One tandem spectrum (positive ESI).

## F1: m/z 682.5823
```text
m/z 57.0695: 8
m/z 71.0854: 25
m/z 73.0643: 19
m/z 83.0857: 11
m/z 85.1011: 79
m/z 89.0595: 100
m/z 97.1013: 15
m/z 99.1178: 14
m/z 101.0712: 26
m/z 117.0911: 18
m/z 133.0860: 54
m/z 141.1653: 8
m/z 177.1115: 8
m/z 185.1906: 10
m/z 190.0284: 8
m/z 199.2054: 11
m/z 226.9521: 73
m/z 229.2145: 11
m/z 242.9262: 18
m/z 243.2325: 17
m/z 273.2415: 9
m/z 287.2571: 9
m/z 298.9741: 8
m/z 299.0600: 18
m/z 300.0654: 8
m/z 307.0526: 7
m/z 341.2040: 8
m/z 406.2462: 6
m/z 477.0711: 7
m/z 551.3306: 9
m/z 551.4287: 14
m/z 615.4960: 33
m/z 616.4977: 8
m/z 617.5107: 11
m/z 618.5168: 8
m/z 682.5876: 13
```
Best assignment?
Ion C37H80NO9+, likely [M+NH4]+ of C37H76O9; structure open. Retention time: 38.1 min.
Fragment ions: 682.5876: C37H80NO9+ precursor | 243.2325: C15H31O2+ | 199.2054: C13H27O+ | 185.1906: C12H25O+ | 117.0911: C6H13O2+ | 99.1178: C7H15+ | 97.1013: C7H13+ | 85.1011: C6H13+ | 83.0857: C6H11+ | 73.0643: C4H9O+ | 71.0854: C5H11+ | 57.0695: C4H9+
Structure candidates for C37H76O9 [M+NH4]+, most likely first: 0.20 CCCCCCCCCCCCCOCCOCCOCCOCCOCCOCCOCCOCCOCCCCCCCC | 0.18 CCCCCCCCCCCCCCCCOCCOCCOCCOCCOCCOCCOCCOCCOCCCCC | 0.05 CCCCCCCCCCCCCCCOCCOCCOCCOCCOCCOCCOCCOCCOCCCCCC | 0.57 other

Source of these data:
Sample origin: Pseudomonas aeruginosa
Mass spectrometer: maXis
Preparation in this study: Cultures grown in DMBgly, KsB, MM9 or R4 media; extracts analysed by LC-MS/MS on a maXis qTOF.
Medium: DMBgly
Strain: TUEPA
Data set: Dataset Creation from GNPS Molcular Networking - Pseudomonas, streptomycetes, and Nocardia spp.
